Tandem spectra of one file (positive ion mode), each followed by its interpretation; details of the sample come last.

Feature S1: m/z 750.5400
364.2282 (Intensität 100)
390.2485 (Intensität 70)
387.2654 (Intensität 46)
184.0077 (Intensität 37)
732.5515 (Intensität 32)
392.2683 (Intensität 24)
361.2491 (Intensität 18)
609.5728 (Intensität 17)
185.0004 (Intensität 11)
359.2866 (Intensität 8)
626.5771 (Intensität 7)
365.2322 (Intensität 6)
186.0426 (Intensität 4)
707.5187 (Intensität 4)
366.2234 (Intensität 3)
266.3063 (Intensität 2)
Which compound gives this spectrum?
Ion formula probably C43H77NO7P+. Class: Glycerophospholipids. A better scan would help confirm this. tR 3373 s.
Fragment ions: m/z 387.2654 C28H35O+ | m/z 361.2491 C26H33O+

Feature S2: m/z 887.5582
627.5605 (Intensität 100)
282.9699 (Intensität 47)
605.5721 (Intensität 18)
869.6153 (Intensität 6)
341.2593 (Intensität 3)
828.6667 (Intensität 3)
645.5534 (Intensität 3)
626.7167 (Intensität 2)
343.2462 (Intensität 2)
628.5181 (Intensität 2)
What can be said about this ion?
Likely formula C47H83O13P ([M+H]+, ion C47H84O13P+). A better scan would help confirm this. tR 3383 s.

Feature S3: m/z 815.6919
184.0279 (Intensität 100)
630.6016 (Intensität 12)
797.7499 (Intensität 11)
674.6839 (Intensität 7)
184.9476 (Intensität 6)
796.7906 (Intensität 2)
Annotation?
Ion formula probably C47H96N2O6P+. A better scan would help confirm this. tR 3395 s.
Fragment ions: m/z 184.0279 C8H9O3P+•

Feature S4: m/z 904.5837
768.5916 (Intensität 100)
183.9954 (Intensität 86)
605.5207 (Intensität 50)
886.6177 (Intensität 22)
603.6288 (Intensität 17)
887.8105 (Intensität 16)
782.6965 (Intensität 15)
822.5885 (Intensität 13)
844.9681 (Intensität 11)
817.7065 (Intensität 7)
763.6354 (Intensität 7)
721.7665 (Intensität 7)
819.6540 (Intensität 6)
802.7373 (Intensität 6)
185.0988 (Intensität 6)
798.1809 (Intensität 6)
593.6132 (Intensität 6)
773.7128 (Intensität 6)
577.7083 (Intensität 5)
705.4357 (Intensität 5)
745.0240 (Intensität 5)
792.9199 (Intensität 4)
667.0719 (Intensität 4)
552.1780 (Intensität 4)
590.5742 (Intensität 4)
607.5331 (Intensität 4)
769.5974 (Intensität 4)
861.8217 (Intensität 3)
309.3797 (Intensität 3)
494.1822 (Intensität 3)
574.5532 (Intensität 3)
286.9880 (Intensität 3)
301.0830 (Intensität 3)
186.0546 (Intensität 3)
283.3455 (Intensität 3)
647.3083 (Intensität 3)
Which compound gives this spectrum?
Ion formula probably C47H87NO13P+. Class: Glycerophospholipids. tR 3412 s.
Fragment ions: m/z 768.5916 C44H82NO9+ | m/z 605.5207 C35H74O5P+

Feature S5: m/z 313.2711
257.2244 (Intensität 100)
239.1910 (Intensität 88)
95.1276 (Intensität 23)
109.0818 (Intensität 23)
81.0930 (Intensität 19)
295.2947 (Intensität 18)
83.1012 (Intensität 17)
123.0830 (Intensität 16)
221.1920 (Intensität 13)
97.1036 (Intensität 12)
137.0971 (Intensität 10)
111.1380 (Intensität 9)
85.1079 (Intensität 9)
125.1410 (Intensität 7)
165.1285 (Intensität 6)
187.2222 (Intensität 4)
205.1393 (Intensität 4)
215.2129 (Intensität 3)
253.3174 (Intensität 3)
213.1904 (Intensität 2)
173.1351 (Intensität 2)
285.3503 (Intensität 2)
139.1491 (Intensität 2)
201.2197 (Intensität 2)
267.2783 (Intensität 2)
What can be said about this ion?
Ion formula probably C19H37O3+. Some main peaks are unassigned, so the spectrum may be mixed. tR 3445 s.

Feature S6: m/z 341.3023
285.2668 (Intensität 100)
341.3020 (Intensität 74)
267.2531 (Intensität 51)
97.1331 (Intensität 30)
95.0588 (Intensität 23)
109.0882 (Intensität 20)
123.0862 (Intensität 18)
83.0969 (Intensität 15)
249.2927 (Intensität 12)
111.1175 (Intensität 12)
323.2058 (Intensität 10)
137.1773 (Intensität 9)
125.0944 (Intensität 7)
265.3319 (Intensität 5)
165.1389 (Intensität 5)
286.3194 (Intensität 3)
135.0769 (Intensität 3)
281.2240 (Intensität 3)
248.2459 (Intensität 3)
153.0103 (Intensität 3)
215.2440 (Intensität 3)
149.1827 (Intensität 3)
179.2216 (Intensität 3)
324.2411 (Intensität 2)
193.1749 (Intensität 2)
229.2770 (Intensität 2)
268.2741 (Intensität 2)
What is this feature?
The ion is C21H41O3+. A better scan would help confirm this. Some main peaks are unassigned, so the spectrum may be mixed. tR 3446 s.

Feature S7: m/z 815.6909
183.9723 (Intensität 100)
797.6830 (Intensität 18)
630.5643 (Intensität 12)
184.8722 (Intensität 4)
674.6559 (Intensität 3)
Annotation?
Ion formula probably C47H96N2O6P+. A better scan would help confirm this. Some main peaks are unassigned, so the spectrum may be mixed. tR 3461 s.

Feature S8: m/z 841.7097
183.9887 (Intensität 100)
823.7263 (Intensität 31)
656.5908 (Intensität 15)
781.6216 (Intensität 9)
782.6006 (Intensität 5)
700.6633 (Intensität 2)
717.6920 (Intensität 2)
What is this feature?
Ion formula probably C49H98N2O6P+. A better scan would help confirm this. tR 3493 s.

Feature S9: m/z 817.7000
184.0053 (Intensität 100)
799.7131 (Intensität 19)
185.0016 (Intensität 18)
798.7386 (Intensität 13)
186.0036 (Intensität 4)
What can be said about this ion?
Ion formula probably C47H96N2O6P+. The selected precursor is its M+2 isotope peak. tR 3538 s.

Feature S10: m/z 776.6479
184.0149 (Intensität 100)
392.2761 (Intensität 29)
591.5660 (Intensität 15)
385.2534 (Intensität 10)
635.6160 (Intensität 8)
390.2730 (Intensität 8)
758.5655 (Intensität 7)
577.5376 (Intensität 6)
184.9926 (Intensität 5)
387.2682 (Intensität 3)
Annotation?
Ion formula probably C44H91NO7P+. tR 3540 s.
Fragment ions: m/z 591.5660 C39H75O3+ | m/z 392.2761 C23H38NO4+ | m/z 390.2730 C20H41NO4P+ | m/z 184.0149 C7H7NO3P+

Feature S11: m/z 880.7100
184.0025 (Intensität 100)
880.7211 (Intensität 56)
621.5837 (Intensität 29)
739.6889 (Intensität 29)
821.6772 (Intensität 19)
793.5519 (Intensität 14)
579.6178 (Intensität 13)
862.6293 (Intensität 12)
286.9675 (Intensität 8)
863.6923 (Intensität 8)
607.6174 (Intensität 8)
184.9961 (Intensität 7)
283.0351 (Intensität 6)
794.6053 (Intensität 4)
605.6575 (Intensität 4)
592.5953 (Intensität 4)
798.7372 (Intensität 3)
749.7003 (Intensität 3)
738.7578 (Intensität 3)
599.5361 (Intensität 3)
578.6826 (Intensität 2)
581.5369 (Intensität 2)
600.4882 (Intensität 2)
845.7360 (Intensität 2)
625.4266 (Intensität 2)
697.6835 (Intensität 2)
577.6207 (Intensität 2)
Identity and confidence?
Tentatively the lipid PC O-44:4 (C52H98NO7P, [M+H]+). A better scan would help confirm this. tR 3574 s.
Fragment ions: m/z 739.6889 C50H91O3+ | m/z 605.6575 C42H85O+ | m/z 283.0351 C12H12O6P+

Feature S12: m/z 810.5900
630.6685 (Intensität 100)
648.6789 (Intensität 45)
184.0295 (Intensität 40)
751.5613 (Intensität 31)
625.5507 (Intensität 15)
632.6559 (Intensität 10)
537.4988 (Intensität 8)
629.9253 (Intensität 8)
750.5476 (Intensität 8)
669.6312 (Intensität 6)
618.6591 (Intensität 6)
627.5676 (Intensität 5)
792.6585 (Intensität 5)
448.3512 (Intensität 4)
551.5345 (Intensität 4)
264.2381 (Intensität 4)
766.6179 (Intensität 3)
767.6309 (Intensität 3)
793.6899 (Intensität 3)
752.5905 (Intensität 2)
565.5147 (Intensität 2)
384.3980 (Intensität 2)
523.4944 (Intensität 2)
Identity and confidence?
Ion formula probably C46H85NO8P+. A better scan would help confirm this. Some main peaks are unassigned, so the spectrum may be mixed. tR 3581 s.

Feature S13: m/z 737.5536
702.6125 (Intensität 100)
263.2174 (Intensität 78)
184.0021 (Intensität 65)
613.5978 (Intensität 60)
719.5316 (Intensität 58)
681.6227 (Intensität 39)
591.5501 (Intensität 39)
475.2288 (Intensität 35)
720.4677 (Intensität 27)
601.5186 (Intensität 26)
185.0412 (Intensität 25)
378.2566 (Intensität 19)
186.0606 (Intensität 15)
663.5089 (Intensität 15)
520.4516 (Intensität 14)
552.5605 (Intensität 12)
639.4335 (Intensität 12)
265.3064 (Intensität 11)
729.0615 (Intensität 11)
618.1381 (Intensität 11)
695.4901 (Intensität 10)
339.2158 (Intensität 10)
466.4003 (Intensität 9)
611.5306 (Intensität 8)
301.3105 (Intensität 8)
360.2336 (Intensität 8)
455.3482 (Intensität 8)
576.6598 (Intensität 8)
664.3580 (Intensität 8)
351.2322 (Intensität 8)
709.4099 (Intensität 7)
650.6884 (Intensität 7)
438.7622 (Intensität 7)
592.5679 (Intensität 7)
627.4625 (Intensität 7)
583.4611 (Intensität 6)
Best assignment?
Ion formula probably C42H78N2O6P+. A better scan would help confirm this. tR 3637 s.

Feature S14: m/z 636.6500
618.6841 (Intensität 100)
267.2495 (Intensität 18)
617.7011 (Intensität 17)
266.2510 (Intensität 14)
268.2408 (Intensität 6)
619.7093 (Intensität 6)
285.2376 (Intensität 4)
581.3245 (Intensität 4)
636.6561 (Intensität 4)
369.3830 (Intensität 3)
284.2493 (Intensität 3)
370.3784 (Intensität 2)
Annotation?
Ion formula probably C42H84NO2+. The selected precursor is its M+2 isotope peak. tR 3645 s.

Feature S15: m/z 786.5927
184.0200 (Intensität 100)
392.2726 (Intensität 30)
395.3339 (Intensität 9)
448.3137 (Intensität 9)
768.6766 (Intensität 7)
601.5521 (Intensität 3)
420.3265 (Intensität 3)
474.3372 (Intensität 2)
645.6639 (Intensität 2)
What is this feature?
Ion formula probably C44H85NO8P+. A better scan would help confirm this. tR 3654 s.

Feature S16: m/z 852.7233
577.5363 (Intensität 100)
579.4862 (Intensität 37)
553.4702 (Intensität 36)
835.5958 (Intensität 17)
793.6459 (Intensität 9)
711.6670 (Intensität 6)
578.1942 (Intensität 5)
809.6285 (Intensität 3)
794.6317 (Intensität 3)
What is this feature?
The ion is C51H98NO8+. Class: Glycerolipids. A better scan would help confirm this. tR 3703 s.
Fragment ions: m/z 793.6459 C48H89O8+

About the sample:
Source: Homo sapiens
MS platform: LTQ Orbitrap Velos
Preparation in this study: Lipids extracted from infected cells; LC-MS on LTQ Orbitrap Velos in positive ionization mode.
Run details: treatment: mock infection; dose: MOI 5; material: cells; method: lipidomics, positive ionization, LTQ Orbitrap Velos; strain: 2B4; time: 0 h post-infection
Project: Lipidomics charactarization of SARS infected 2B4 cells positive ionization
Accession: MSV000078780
